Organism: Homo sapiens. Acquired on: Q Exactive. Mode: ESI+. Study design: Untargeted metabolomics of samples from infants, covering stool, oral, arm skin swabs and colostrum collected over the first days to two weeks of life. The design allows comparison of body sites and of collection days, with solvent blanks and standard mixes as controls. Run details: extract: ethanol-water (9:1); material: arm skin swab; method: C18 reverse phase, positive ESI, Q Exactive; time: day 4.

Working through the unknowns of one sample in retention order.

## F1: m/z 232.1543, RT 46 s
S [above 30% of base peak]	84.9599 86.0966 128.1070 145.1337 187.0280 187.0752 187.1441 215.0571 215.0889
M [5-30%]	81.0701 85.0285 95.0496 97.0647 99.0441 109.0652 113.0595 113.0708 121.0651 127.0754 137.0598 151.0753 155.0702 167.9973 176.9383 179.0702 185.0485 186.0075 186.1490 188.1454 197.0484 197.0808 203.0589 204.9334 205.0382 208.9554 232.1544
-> Ion formula probably C11H22NO4+. Much of the strong signal is not assigned to this ion.

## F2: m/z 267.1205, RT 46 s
S [above 30% of base peak]	267.1206 [precursor]
M [5-30%]	73.0287 [C3H5O2+] 89.0598 [C4H9O2+] 121.0648 [C8H9O+] 250.1446
W [below 5%]	70.0657 81.0696 [C6H9+] 84.9602 85.0286 [C4H5O2+] 95.0492 [C6H7O+] 95.0854 [C7H11+] 97.0651 [C6H9O+] 99.0440 [C5H7O2+] 104.0526 105.0338 [C7H5O+] 105.0704 [C8H9+] 109.0647 [C7H9O+] 114.0918 123.0438 [C7H7O2+] 133.0858 [C6H13O3+] 150.0913 173.0956 [C12H13O+] 178.0491 195.1009 [C11H15O3+] 203.0005 209.0800 220.9042 222.1124 225.1094 [C10H18NaO4+] 226.0162 231.1377 242.0311 243.9650 245.0081 250.1063 261.0186
-> Ion C12H20NaO5+, likely [M+Na]+ of C12H20O5; structure open. A better scan would help confirm this. (p = 0.75)

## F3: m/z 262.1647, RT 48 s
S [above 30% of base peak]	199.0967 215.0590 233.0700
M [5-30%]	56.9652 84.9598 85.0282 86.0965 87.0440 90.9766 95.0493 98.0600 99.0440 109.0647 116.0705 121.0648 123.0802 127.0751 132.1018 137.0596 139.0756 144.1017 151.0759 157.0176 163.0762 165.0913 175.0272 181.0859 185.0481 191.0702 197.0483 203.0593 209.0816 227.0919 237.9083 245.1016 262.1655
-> Ion formula C12H24NO5+; adduct and structure open. A better scan would help confirm this.

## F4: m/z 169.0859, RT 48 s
S [above 30% of base peak]	81.0701 [C6H9+] 95.0856 [C7H11+] 109.0649 [C7H9O+] 111.0441 [C6H7O2+] 123.0804 [C8H11O+] 127.0390 [C6H7O3+] 137.0234 141.0546 [C7H9O3+] 141.0910 [C8H13O2+] 151.0755 [C9H11O2+]
M [5-30%]	56.9653 67.0546 [C5H7+] 71.0494 [C4H7O+] 79.0544 [C6H7+] 84.9598 93.0700 [C7H9+] 97.0648 [C6H9O+] 99.0441 [C5H7O2+] 99.0805 [C6H11O+] 105.0699 [C8H9+] 107.0857 [C8H11+] 109.0285 [C6H5O2+] 110.0681 117.0385 124.0756 124.0840 125.0595 [C7H9O2+] 126.0314 126.0437 127.0753 [C7H11O2+] 128.9509 138.0266 142.0945 146.9618 151.0395 169.0856 [precursor]
-> Ion C9H13O3+, likely [M+H]+ of C9H12O3; structure open. (p = 0.76).
Chance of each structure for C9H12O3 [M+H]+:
- 5% Epoxyoxophorone, CC1(C)CC(=O)C2OC2(C)C1=O
- 5% 8-oxaspiro[4.5]decane-7,9-dione, O=C1CC2(CCCC2)CC(=O)O1
- 90% none of these

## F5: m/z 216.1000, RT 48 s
S [above 30% of base peak]	121.0648 [C8H9O+]
M [5-30%]	71.0495 [C4H7O+] 81.0700 [C6H9+] 83.0493 [C5H7O+] 84.9599 85.0286 [C4H5O2+] 93.0700 [C7H9+] 95.0492 [C6H7O+] 95.0855 [C7H11+] 96.0444 [C5H6NO+] 97.0286 [C5H5O2+] 97.0649 [C6H9O+] 99.0442 [C5H7O2+] 109.0647 [C7H9O+] 111.0439 [C6H7O2+] 111.0803 [C7H11O+] 113.0597 [C6H9O2+] 122.0680 135.0807 [C9H11O+] 137.0598 [C8H9O2+] 139.0755 [C8H11O2+] 141.0548 153.0912 [C9H13O2+] 155.0706 [C9H10NNa+•] 155.1063 163.0754 [C10H11O2+] 171.0333 173.0806 181.0857 187.0283 189.0437 198.0759 199.0962 [C11H14NNaO+•] 207.0539 216.1032
W [below 5%]	123.0804 [C8H11O+]
-> Ion C11H15NNaO2+, likely [M+Na]+ of C11H15NO2; structure open. This ion alone may not settle the call. (p = 0.77)

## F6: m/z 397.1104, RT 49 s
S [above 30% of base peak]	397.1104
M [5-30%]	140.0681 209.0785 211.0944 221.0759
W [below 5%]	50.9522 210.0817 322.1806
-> Ion formula probably C16H22NaO10+. A better scan would help confirm this.

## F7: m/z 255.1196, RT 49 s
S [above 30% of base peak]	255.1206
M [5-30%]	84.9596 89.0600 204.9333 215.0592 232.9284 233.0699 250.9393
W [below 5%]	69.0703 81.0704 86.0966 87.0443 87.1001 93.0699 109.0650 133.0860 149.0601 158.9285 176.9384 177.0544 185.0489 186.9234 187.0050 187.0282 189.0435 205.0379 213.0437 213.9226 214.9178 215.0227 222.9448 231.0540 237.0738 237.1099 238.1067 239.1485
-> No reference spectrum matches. No confident formula. Fragments with one fitting formula: 93.0699 C7H9+, 89.0600 C4H9O2+, 87.0443 C4H7O2+, 81.0704 C6H9+, 69.0703 C5H9+. Possible markers: 89.0600 (polyethylene glycol unit).

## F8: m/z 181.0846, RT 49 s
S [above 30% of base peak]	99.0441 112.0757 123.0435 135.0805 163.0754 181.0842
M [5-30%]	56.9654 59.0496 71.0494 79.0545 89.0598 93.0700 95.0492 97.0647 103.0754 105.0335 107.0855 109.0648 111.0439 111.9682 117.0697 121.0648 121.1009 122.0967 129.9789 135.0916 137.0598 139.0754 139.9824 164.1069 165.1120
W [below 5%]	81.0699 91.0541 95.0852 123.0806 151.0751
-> Ion formula probably C8H14NaO3+. The call may need more than this one scan.

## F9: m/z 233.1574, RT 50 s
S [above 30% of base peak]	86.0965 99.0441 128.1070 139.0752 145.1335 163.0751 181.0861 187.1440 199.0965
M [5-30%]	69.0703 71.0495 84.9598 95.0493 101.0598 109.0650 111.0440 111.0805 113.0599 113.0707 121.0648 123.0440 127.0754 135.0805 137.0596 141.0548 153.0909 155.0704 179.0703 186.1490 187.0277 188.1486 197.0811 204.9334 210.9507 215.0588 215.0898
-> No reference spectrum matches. No confident formula. Fragments with one fitting formula: 71.0495 C4H7O+, 69.0703 C5H9+.

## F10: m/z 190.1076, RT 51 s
S [above 30% of base peak]	56.9653 81.0700 [C6H9+] 84.9599 95.0493 [C6H7O+] 109.0648 [C7H9O+] 111.0800 [C7H11O+] 113.0597 [C6H9O2+] 115.0390 [C5H7O3+] 137.0597 [C8H9O2+] 139.9821 143.0338 146.0599 155.0703 [C8H11O3+] 167.9770 176.0581
M [5-30%]	67.0546 [C5H7+] 68.9975 [C3HO2+] 69.0338 [C4H5O+] 69.0703 [C5H9+] 83.0493 [C5H7O+] 85.0649 [C5H9O+] 93.0700 [C7H9+] 97.0648 [C6H9O+] 97.1012 [C7H13+] 107.0856 111.0439 [C6H7O2+] 116.9663 125.0601 [C7H9O2+] 125.0962 127.0757 [C7H11O2+] 131.0855 144.1381 149.0960 153.0913 171.0318 173.0809 [C8H13O4+]
-> Ion C8H16NO4+, likely [M+NH4]+ of C8H12O4; structure open. (p = 0.90)

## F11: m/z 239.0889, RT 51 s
S [above 30% of base peak]	239.0889 [precursor]
M [5-30%]	59.0496 [C3H7O+] 89.0598 [C4H9O2+] 105.0335 [C7H5O+] 133.0859 [C6H13O3+] 163.0753 [C10H11O2+]
W [below 5%]	73.0287 [C3H5O2+] 81.0698 84.9600 87.0442 [C4H7O2+] 95.0490 [C6H7O+] 106.0368 107.0697 [C4H11O3+] 109.0649 111.0804 [C7H11O+] 114.0919 120.0806 121.0646 [C8H9O+] 123.0443 [C7H7O2+] 123.0801 [C8H11O+] 124.9521 125.0598 139.0751 [C8H11O2+] 149.0595 [C9H9O2+] 161.0962 162.0911 164.0788 164.1068 165.0894 [C8H14NaO2+] 189.0428 195.1225 199.0643 221.0799 [C10H14NaO4+] 222.0753 222.1128 222.1490
-> Ion formula probably C10H16NaO5+. A better scan would help confirm this. (p = 0.80)

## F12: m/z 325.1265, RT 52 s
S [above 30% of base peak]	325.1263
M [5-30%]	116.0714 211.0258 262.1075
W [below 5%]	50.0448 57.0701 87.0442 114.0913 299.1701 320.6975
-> Ion formula probably C14H22NaO7+. A better scan would help confirm this.

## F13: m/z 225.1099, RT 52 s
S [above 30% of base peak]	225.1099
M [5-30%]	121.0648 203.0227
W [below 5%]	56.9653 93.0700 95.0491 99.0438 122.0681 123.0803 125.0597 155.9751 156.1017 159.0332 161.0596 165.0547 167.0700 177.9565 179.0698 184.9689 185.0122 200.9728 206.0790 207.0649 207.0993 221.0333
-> Ion C10H18NaO4+, likely [M+Na]+ of C10H18O4; structure open.

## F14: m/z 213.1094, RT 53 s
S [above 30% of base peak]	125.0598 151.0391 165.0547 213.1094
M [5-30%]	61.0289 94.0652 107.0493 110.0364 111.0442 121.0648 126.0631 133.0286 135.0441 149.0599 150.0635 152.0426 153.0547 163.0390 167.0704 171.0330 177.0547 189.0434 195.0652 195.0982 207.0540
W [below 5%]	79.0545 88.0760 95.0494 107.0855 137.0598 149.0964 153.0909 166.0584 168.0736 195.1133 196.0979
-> Ion formula probably C9H18NaO4+. The call may need more than this one scan. Much of the strong signal is not assigned to this ion.

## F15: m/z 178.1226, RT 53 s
S [above 30% of base peak]	119.0492 [C8H7O+] 178.1227 [precursor]
M [5-30%]	55.9349 58.0656 [C3H8N+] 73.0287 91.0543 [C7H7+] 97.0648 [C6H9O+] 105.0336 [C7H5O+] 109.0647 [C7H9O+] 128.9508 135.9455 141.0910 146.9614 149.0121
W [below 5%]	56.9653 62.9821 81.0700 [C6H9+] 88.9684 95.0855 [C7H11+] 105.0699 [C8H9+] 119.0855 [C9H11+] 120.0525 123.0805 [C8H11O+] 125.9613 131.0016 131.0360 133.1012 [C10H13+] 136.0755 [C8H10NO+] 137.0594 143.0705 147.0435 151.0751 153.9560 155.9747 158.9612 161.0597
-> Tentatively trimethyl(phenacyl)azanium, C[N+](C)(C)CC(=O)c1ccccc1 or a related isomer (C11H16NO, [M]+). (p = 0.51).
Chance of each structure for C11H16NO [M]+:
- 49% trimethyl(phenacyl)azanium, C[N+](C)(C)CC(=O)c1ccccc1
- 51% none of these

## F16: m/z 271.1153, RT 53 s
S [above 30% of base peak]	87.0443 [C4H7O2+] 271.1150 [precursor]
M [5-30%]	84.9598 103.0390 [C4H7O3+] 192.9107 201.0424 203.0227 253.1541
W [below 5%]	70.0656 81.0704 [C6H9+] 85.0650 [C5H9O+] 95.0492 [C6H7O+] 95.0854 [C7H11+] 99.0441 [C5H7O2+] 109.0645 [C7H9O+] 109.1017 [C8H13+] 121.0648 [C8H9O+] 126.0540 131.0704 [C6H11O3+] 151.0755 [C9H11O2+] 159.0324 165.0913 [C10H13O2+] 175.0975 [C8H15O4+] 183.0331 185.0131 199.0644 210.9208 213.0439 217.0735 219.1227 [C10H19O5+] 236.1304 239.0890 [C10H16NaO5+] 243.0540 248.9002 253.1053 [C11H18NaO5+] 266.9124
-> Ion formula probably C11H20NaO6+. (p = 0.57)
